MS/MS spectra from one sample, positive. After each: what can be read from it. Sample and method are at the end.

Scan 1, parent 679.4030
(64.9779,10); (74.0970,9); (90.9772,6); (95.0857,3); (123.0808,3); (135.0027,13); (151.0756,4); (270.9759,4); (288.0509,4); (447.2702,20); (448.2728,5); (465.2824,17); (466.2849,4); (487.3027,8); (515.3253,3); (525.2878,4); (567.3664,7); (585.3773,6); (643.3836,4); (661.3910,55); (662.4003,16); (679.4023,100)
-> Ion formula C35H60NaO11+; adduct and structure open. Eluted at 11.6 min.

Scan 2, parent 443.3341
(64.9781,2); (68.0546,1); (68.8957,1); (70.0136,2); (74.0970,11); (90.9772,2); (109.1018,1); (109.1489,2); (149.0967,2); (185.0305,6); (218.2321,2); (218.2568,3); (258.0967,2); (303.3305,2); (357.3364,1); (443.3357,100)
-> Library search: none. No formula scored well. Low-mass fragments fit 149.0967 C10H13O+, 109.1018 C8H13+, 74.0970 C4H12N+. Eluted at 11.6 min.

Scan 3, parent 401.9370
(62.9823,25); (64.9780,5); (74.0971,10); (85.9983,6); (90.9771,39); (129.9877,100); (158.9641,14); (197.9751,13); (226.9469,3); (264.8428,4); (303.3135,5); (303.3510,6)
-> Reads as inorganic or metal-containing ion. Confidence 0.80. Eluted at 11.6 min.

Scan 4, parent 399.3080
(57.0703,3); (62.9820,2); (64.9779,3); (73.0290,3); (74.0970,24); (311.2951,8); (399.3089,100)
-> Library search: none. No formula scored well. Low-mass fragments fit 74.0970 C4H12N+, 73.0290 C3H5O2+, 57.0703 C4H9+. Eluted at 11.6 min.

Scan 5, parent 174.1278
(57.0705,2) (C4H9+); (100.1122,3); (105.0704,1) (C8H9+); (106.0656,2) (C7H8N+); (118.0655,7) (C8H8N+); (119.0857,2) (C9H11+); (128.1434,1); (131.0734,1); (131.0859,1) (C10H11+); (132.0809,24) (C9H10N+); (133.0843,1); (133.1012,1) (C10H13+); (134.0710,1); (144.0809,3) (C10H10N+); (145.0767,1); (145.0886,6) (C10H11N+•); (145.1009,2) (C11H13+); (146.0961,4) (C10H12N+); (147.1167,1) (C11H15+); (158.0963,2) (C11H12N+); (159.1045,6) (C11H13N+•); (174.1278,100) (C12H16N+ precursor)
-> Likely 2,2,4-Trimethyl-1,2-dihydroquinoline, CC1=CC(C)(C)Nc2ccccc21 or a close isomer (C12H15N, [M+H]+). Confidence 0.71. Eluted at 11.6 min.
Structure candidates for C12H15N [M+H]+, most likely first: 0.46 2,2,4-Trimethyl-1,2-dihydroquinoline, CC1=CC(C)(C)Nc2ccccc21; 0.54 not listed

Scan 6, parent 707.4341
(64.9781,2); (95.0857,2); (197.0787,2); (443.2747,3); (461.2871,20) (C25H42NaO6+); (462.2900,2); (475.3025,2); (479.2973,22); (480.2989,3); (493.3143,2) (C26H46NaO7+); (497.3216,2); (515.3339,8) (C29H48NaO6+); (516.3351,2); (555.3647,2); (595.3998,4); (613.4060,5); (671.4102,3); (675.4077,8) (C36H60NaO10+); (676.4058,2); (689.4233,48) (C37H62NaO10+); (690.4286,15); (707.4318,100) (C37H64NaO11+ precursor)
-> Tentatively CCC1(C2CCC(CC)(C3OC(C4OC(O)(CO)C(C)CC4C)CC3C)O2)CCC2(CC(O)C(C)C(C(C)C(OC)C(C)C(=O)O)O2)O1 or a related isomer (C37H64O11, [M+Na]+). Confidence 0.52. Eluted at 11.6 min.
Structure candidates for C37H64O11 [M+Na]+, most likely first: 0.16 CCC1(C2CCC(CC)(C3OC(C4OC(O)(CO)C(C)CC4C)CC3C)O2)CCC2(CC(O)C(C)C(C(C)C(OC)C(C)C(=O)O)O2)O1; 0.06 Kijimicin, CCC(O)C1(C)CC(C)C(O)(C2CC(C)C(C3(C)CCC(C4CCC5(O4)OC(C(C)C(OC)C(C)C(=O)O)C(C)C(OC)C5C)O3)O2)O1; 0.06 CCC1(C2OC(C3OC(O)(CO)C(C)CC3C)CC2C)CCC(C2(C)CCC3(CC(O)C(C)C(C(C)C(CCCC(=O)O)OC)O3)O2)O1; 0.05 CCC(C(=O)O)C(OC)C(C)C1OC2(CCC(C)(C3CCC(CC)(C4OC(C5OC(O)(CO)C(C)CC5C)CC4C)O3)O2)CC(O)C1C; 0.67 not listed

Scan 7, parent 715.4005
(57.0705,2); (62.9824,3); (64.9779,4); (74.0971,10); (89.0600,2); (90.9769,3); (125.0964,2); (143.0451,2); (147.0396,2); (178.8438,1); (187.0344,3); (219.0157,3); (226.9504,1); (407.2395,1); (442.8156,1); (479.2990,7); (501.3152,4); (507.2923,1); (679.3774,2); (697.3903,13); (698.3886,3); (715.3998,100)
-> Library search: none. No formula scored well. Losses from the precursor: H2O to 697.3903. Low-mass fragments fit 143.0451 C5H7N2O3+, 125.0964 C8H13O+, 89.0600 C4H9O2+. Eluted at 11.6 min.

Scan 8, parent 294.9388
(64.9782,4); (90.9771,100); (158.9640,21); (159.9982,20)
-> Reads as inorganic or metal-containing ion. Confidence 0.80. Eluted at 11.6 min.

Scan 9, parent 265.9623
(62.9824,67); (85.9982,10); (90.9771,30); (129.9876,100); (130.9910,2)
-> Reads as inorganic or metal-containing ion. Confidence 0.80. Eluted at 11.6 min.

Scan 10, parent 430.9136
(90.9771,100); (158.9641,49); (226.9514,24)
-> Reads as salt cluster ion (C6H6O12Na7+). Confidence 0.84. Eluted at 11.6 min.

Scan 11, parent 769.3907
(74.0970,100) (C4H12N+); (90.9771,30); (93.0703,16) (C7H9+); (95.0496,16) (C6H7O+); (95.0859,51) (C7H11+); (107.0859,38) (C8H11+); (109.0651,25) (C7H9O+); (109.1015,14) (C8H13+); (111.0807,20) (C7H11O+); (123.0806,61) (C8H11O+); (135.0805,22) (C9H11O+); (145.1012,14) (C11H13+); (151.0753,94) (C9H11O2+); (153.0910,13) (C9H13O2+); (158.9641,29); (161.0961,15) (C11H13O+); (163.1117,30) (C11H15O+); (179.1067,30) (C11H15O2+); (191.1066,14) (C12H15O2+); (226.9515,54); (272.0553,27) (C14H10NO5+); (273.0628,43) (C14H11NO5+•)
-> Ion formula probably C41H57N2O12+. Confidence 0.56. Eluted at 11.7 min.

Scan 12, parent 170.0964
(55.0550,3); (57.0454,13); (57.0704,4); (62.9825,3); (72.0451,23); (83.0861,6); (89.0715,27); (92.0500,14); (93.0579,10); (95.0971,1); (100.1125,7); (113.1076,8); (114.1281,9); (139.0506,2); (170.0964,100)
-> Ion formula C12H12N+; adduct and structure open. Eluted at 11.7 min.

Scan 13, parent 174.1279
(57.0707,1) (C4H9+); (100.1123,3); (106.0652,2) (C7H8N+); (118.0653,8) (C8H8N+); (119.0853,1); (128.1436,2); (131.0735,1); (132.0808,21) (C9H10N+); (133.0646,1); (133.0852,1); (144.0807,3) (C10H10N+); (145.0768,1); (145.0883,5) (C10H11N+•); (146.0962,3) (C10H12N+); (158.0963,2) (C11H12N+); (159.1047,7) (C11H13N+•); (174.1278,100) (C12H16N+ precursor)
-> Likely 2,2,4-Trimethyl-1,2-dihydroquinoline, CC1=CC(C)(C)Nc2ccccc21 or a close isomer (C12H15N, [M+H]+). Confidence 0.72. Eluted at 11.7 min.
Structure candidates for C12H15N [M+H]+, most likely first: 0.47 2,2,4-Trimethyl-1,2-dihydroquinoline, CC1=CC(C)(C)Nc2ccccc21; 0.53 not listed

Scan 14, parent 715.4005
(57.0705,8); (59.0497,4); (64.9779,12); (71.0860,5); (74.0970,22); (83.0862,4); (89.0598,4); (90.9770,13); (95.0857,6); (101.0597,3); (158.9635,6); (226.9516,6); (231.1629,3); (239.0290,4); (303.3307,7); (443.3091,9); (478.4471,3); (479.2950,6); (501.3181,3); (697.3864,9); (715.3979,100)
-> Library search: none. No formula scored well. Low-mass fragments fit 101.0597 C5H9O2+, 95.0857 C7H11+, 89.0598 C4H9O2+, 83.0862 C6H11+, 74.0970 C4H12N+, 71.0860 C5H11+, 59.0497 C3H7O+. Eluted at 11.7 min.

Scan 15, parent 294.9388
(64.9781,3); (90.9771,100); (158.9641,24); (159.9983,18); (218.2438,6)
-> Reads as inorganic or metal-containing ion. Confidence 0.80. Eluted at 11.7 min.

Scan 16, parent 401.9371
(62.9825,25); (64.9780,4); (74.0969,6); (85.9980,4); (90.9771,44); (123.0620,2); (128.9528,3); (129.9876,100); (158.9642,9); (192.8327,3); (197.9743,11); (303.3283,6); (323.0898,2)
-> Reads as inorganic or metal-containing ion. Confidence 0.80. Eluted at 11.7 min.

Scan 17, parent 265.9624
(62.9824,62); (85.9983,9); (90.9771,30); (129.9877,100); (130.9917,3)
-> Reads as inorganic or metal-containing ion. Confidence 0.80. Eluted at 11.7 min.

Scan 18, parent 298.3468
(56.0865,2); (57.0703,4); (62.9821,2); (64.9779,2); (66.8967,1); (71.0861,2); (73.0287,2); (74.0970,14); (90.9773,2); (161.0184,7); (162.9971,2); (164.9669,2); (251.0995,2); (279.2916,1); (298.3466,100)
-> Ion formula C20H44N+; adduct and structure open. Eluted at 11.7 min.

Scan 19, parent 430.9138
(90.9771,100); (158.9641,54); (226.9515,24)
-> Reads as salt cluster ion (C6H6O12Na7+). Confidence 0.84. Eluted at 11.7 min.

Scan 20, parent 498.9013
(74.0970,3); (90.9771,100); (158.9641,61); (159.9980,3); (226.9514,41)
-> Reads as salt cluster ion (C7H3O10F6Na6+). Confidence 0.96. Eluted at 11.7 min.

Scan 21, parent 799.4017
(57.0706,14) (C4H9+); (74.0970,100) (C4H12N+); (93.0704,13) (C7H9+); (95.0495,17) (C6H7O+); (95.0859,25) (C7H11+); (107.0859,27) (C8H11+); (109.0650,12) (C7H9O+); (109.1016,13) (C8H13+); (111.0806,8) (C7H11O+); (119.0858,9) (C9H11+); (123.0807,29) (C8H11O+); (135.0804,11) (C9H11O+); (137.0962,12) (C9H13O+); (145.1009,8) (C11H13+); (151.0753,36) (C9H11O2+); (161.0960,11) (C11H13O+); (163.1116,22) (C11H15O+); (179.1067,22) (C11H15O2+); (191.1066,8) (C12H15O2+); (340.0806,11); (352.0787,8); (406.1280,28)
-> Ion formula probably C42H59N2O13+. Confidence 0.61. Eluted at 11.7 min.

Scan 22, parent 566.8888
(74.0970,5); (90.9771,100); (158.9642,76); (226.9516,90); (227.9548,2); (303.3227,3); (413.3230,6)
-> Reads as inorganic or metal-containing ion. Confidence 0.80. Eluted at 11.8 min.

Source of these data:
MS platform: Q Exactive HF
Preparation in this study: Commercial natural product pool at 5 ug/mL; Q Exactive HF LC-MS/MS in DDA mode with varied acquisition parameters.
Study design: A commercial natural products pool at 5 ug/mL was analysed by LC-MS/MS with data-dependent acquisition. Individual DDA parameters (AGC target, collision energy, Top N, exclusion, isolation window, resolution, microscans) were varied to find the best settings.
Material: commercial natural products pool
Method: DDA, isolation window setting 3
Dose: 5 ug/mL
Project: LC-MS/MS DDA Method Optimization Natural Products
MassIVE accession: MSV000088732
